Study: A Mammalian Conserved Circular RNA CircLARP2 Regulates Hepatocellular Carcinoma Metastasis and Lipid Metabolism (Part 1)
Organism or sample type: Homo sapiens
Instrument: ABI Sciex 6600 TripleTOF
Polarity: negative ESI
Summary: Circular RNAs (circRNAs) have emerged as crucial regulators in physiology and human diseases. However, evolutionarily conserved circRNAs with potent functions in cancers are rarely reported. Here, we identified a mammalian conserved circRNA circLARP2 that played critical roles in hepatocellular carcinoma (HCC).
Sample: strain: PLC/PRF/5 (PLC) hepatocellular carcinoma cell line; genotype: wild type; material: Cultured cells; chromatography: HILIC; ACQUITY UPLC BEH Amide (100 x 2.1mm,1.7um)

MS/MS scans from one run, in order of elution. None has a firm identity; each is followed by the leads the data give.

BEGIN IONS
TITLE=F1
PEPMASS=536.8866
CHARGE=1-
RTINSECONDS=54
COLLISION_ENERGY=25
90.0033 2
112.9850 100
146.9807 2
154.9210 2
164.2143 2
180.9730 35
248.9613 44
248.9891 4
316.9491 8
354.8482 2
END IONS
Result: Reads as inorganic or metal-containing ion. Confidence 0.80.

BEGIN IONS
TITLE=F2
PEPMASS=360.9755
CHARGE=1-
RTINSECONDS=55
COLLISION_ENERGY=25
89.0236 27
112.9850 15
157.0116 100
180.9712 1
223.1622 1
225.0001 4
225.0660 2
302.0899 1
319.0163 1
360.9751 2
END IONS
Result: Candidate ion formulas, none certain: C14H5ClF3O6- (49% of fragment height).

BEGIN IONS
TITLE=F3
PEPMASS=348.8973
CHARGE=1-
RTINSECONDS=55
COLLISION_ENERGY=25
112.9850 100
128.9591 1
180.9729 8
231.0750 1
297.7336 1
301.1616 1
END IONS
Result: Probably not a sample metabolite as such: salt cluster ion, C5H3O8F3NaK2-. Confidence 0.91.

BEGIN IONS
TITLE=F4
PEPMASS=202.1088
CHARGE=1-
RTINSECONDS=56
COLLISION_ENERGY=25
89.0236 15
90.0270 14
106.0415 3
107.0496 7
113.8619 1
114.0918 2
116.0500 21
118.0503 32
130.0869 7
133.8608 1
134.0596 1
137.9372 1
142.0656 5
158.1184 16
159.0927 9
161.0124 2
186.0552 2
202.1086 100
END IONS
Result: C9H16NO4-; most likely C9H17NO4 as [M-H]-. No structure assigned.

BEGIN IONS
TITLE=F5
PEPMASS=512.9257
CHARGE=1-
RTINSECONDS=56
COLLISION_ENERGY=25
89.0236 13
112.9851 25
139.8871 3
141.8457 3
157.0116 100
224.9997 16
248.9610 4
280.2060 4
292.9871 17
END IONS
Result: Candidate ion formulas, none certain: C14H8BrF2N2O12- (59% of fragment height).

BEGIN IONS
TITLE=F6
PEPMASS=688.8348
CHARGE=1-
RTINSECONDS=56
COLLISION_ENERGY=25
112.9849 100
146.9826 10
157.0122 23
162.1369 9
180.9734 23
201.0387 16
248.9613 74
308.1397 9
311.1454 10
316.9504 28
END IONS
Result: Reads as inorganic or metal-containing ion. Confidence 0.80.

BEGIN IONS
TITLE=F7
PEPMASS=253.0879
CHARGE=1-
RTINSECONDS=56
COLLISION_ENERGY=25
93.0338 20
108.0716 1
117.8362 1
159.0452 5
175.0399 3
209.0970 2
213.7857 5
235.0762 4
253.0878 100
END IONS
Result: Ion formula C16H13O3-; adduct and structure open.

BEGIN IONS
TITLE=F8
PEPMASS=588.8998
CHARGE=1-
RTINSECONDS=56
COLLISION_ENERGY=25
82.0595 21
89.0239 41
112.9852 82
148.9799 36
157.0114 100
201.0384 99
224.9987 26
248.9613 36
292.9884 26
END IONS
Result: Reads as inorganic or metal-containing ion. A better scan would help confirm this. Confidence 0.78.

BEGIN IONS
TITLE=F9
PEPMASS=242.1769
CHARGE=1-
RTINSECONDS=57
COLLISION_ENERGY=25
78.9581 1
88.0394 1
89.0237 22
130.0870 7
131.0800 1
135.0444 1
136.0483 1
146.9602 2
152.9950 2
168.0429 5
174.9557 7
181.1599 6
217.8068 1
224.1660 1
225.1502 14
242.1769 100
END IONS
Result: C13H24NO3-; most likely C13H25NO3 as [M-H]-. No structure assigned.

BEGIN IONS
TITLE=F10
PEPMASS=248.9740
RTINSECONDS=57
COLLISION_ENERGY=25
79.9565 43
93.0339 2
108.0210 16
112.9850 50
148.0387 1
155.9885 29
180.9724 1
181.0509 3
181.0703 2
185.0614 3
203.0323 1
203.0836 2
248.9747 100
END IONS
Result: Reads as inorganic or metal-containing ion. Confidence 0.80. The spectrum may be mixed.

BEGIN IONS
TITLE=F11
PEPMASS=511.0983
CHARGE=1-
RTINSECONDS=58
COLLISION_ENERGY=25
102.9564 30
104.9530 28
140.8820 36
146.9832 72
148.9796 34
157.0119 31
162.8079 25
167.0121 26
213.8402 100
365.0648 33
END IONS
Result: Reads as inorganic or metal-containing ion. Confidence 0.65.

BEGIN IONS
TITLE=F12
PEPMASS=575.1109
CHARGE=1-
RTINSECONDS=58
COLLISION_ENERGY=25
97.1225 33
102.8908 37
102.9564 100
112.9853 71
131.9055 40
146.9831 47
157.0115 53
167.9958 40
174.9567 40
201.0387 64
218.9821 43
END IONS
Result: Reads as inorganic or metal-containing ion. Confidence 0.65.

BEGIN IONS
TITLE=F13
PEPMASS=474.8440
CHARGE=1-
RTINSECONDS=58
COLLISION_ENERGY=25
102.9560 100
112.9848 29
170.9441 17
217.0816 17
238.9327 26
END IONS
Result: Reads as inorganic or metal-containing ion. Confidence 0.65.

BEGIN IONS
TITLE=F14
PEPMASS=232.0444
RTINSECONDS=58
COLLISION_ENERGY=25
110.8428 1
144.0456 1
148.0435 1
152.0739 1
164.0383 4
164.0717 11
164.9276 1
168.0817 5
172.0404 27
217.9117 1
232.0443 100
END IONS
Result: Reads as inorganic or metal-containing ion. A better scan would help confirm this. Confidence 0.78.

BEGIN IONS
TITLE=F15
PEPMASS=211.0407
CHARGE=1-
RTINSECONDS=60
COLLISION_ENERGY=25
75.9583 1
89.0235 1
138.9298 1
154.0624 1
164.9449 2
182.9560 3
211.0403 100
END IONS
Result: Reads as inorganic or metal-containing ion. Confidence 0.80. The spectrum may be mixed.

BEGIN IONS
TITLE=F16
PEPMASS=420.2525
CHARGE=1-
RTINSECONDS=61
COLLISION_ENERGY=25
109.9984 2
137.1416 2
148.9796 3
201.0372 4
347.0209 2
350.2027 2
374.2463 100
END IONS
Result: Tentative composition C22H34N3O5-. A better scan would help confirm this. Confidence 0.82.
Assigned peaks: 374.2463 = C21H32N3O3-

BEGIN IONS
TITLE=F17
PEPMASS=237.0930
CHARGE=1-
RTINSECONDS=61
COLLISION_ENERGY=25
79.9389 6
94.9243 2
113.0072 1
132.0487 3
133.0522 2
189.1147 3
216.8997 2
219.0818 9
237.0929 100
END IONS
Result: Precursor loses H2O to 219.0818.

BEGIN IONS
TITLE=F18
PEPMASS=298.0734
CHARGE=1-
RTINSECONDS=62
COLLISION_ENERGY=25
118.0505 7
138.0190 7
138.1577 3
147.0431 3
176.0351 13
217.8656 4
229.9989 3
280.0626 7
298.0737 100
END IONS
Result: Tentative composition C16H12NO5-.

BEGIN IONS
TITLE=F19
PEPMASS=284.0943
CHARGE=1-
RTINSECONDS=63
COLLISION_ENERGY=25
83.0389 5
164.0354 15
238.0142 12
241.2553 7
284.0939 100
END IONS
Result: Tentative composition C16H14NO4-.

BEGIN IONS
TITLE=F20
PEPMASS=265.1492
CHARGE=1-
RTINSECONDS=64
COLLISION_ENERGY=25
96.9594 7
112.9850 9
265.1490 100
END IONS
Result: Ion formula C12H25O4S-; adduct and structure open.

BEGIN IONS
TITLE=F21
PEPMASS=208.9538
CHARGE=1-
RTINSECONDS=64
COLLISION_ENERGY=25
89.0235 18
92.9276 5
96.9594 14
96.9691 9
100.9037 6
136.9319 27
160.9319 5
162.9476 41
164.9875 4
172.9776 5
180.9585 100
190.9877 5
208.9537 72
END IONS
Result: Reads as inorganic or metal-containing ion. Confidence 0.80.

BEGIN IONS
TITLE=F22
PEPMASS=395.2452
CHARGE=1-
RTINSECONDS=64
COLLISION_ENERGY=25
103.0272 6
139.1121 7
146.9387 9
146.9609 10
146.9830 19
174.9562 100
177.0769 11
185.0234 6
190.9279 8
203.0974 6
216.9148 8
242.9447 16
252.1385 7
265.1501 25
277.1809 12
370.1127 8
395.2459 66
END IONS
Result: Tentative composition C22H35O6-. Some main peaks are unassigned, so the spectrum may be mixed. The spectrum may be mixed.
